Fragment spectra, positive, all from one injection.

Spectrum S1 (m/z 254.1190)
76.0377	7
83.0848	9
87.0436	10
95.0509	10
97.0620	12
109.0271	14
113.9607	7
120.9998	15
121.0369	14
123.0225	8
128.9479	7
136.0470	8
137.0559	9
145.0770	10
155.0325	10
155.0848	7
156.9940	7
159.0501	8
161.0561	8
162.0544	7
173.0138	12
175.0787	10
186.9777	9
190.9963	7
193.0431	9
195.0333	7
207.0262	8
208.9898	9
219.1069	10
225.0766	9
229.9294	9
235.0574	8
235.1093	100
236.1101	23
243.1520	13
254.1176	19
By mass alone: 87.0436 C4H7O2+, 83.0848 C6H11+. No formula scored well. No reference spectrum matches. RT = 36 s

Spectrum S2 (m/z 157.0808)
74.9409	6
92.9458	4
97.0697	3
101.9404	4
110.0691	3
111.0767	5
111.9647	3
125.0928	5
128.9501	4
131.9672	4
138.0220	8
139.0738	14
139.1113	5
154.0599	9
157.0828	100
No formula scored well. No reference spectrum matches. RT = 49 s

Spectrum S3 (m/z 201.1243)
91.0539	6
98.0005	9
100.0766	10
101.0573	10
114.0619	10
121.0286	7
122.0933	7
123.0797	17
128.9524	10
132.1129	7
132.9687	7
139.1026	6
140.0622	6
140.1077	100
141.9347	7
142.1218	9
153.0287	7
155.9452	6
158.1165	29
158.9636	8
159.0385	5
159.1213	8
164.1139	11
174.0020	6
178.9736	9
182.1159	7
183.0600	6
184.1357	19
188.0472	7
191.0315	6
Composition C9H17N2O3+; not identified further. This scan alone may not settle the call. RT = 105 s

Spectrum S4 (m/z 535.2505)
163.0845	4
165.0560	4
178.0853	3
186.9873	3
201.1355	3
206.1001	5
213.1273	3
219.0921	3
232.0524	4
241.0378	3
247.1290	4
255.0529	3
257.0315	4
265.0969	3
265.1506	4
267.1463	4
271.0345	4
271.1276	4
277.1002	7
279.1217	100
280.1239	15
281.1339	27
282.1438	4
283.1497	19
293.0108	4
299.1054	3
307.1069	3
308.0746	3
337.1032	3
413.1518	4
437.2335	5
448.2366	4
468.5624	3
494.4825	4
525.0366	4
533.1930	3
[2M+Na]+ of C13H20O5; best candidate, uncertain: 2-[4-(3-Hydroxypropyl)-2-methoxyphenoxy]-1,3-propanediol, COc1cc(CCCO)ccc1OC(CO)CO. Another ion of the same compound would help confirm this. Estimated probability 0.59. RT = 129 s.
Peak assignments: 283.1497 C13H24NaO5+; 281.1339 C13H22NaO5+; 279.1217 C15H19O5+; 277.1002 C22H13+; 247.1290 C13H20NaO3+

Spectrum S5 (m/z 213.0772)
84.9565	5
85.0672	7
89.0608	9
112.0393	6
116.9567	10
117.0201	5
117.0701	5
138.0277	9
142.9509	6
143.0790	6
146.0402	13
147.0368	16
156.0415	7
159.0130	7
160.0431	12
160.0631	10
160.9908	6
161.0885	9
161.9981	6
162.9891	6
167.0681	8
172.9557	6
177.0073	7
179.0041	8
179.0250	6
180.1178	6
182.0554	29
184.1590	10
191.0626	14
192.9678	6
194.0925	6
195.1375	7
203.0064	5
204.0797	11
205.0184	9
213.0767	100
No formula scored well. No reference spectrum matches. RT = 135 s

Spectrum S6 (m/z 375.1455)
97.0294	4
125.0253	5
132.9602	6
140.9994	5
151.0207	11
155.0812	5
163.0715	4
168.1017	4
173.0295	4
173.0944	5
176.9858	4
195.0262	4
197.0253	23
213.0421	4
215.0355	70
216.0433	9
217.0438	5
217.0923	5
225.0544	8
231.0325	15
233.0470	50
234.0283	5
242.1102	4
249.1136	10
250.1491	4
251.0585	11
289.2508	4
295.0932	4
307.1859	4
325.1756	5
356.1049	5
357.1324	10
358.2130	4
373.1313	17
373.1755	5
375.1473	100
Precursor loses H2O to 357.1324. By mass alone: 168.1017 C9H14NO2+, 155.0812 C7H11N2O2+. Candidate ion formulas, none certain: C21H19N4O3+ (score 0.22, explains 66%). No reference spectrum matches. RT = 150 s

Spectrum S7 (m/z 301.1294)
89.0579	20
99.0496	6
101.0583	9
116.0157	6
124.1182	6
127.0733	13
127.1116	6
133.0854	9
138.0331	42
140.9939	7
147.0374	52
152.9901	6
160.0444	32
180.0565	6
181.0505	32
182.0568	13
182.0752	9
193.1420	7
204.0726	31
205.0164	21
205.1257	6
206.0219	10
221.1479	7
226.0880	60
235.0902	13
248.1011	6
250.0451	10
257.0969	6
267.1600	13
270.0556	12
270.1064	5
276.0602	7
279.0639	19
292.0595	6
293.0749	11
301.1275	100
By mass alone: 133.0854 C6H13O3+, 127.1116 C8H15O+. No formula scored well. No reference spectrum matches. RT = 162 s

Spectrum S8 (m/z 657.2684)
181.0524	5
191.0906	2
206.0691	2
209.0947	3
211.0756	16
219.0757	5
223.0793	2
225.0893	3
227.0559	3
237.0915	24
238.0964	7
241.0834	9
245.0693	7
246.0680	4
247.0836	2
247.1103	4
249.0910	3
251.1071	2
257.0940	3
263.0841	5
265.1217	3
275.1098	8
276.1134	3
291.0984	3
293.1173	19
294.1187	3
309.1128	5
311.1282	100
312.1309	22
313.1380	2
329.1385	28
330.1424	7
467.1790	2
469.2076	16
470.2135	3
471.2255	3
Best ion formula, uncertain: C38H41O10+. Another ion of the same compound would help confirm this. RT = 174 s

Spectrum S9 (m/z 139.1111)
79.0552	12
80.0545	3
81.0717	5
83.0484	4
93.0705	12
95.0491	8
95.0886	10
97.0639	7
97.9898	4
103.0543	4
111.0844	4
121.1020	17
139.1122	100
Best ion formula, uncertain: C9H15O+. The call may need more than this one scan. RT = 180 s

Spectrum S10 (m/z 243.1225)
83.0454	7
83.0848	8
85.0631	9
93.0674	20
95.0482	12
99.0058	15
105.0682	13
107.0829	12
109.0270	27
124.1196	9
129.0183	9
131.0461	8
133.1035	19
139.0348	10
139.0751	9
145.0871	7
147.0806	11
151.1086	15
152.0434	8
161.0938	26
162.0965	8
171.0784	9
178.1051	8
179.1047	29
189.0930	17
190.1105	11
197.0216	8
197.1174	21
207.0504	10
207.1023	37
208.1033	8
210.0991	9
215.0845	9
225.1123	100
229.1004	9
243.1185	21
Composition C12H19O5+; not identified further. RT = 202 s

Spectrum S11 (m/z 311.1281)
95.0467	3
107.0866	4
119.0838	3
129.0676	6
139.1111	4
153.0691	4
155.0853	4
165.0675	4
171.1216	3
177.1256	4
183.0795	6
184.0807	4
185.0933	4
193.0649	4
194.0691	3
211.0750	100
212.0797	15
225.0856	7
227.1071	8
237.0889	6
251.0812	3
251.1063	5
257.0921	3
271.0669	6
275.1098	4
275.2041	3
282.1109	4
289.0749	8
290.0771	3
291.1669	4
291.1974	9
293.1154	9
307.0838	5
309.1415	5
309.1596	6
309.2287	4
Best ion formula, uncertain: C19H19O4+. This scan alone may not settle the call. Estimated probability 0.86. RT = 223 s.
Peak assignments: 293.1154 C19H17O3+ (loss of H2O); 251.1063 C17H15O2+ (loss of C2H4O2); 211.0750 C14H11O2+; 193.0649 C14H9O+; 183.0795 C13H11O+; 155.0853 C12H11+

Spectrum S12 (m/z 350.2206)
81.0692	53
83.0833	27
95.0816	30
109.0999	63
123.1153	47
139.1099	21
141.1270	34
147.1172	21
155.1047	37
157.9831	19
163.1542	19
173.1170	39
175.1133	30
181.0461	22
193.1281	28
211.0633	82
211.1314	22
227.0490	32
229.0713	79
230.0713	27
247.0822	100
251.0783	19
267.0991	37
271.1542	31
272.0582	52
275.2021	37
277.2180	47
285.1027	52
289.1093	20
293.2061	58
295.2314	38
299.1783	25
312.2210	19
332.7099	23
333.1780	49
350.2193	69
By mass alone: 173.1170 C9H17O3+, 163.1542 C6H19N4O+, 141.1270 C9H17O+, 81.0692 C6H9+. No formula scored well. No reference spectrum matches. RT = 257 s

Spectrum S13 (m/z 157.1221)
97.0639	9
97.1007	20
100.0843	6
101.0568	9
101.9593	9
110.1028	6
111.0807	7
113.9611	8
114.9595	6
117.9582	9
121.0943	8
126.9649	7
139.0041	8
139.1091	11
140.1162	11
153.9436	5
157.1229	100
Composition C9H17O2+; not identified further. RT = 259 s

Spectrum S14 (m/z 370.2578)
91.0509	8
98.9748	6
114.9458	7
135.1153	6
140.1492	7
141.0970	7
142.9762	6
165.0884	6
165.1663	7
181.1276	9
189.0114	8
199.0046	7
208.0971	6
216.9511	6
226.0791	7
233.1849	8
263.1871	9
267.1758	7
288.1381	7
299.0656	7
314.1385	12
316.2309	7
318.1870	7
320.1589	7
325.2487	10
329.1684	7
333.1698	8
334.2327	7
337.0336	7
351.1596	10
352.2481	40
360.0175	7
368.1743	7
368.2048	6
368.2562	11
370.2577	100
Candidate ion formulas, none certain: C20H36NO5+ (score 0.22, explains 15%). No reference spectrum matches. RT = 268 s

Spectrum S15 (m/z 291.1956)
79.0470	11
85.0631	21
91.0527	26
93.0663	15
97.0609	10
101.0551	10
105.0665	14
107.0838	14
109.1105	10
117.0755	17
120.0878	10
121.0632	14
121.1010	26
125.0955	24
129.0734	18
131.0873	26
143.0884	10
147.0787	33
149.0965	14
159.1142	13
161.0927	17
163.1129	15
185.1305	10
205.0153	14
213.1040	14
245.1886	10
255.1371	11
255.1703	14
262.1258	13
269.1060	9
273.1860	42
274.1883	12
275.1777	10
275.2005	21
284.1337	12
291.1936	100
Composition C18H27O3+; not identified further. Some main peaks are unassigned, so the spectrum may be mixed. RT = 269 s

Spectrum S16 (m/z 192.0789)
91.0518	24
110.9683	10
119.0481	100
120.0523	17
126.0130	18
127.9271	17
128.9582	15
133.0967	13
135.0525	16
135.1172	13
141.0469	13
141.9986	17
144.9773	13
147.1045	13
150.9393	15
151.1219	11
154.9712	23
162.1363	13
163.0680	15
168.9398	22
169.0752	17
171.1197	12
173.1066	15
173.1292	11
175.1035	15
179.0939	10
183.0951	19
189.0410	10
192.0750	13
By mass alone: 133.0967 C5H13N2O2+. No formula scored well. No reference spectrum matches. RT = 283 s
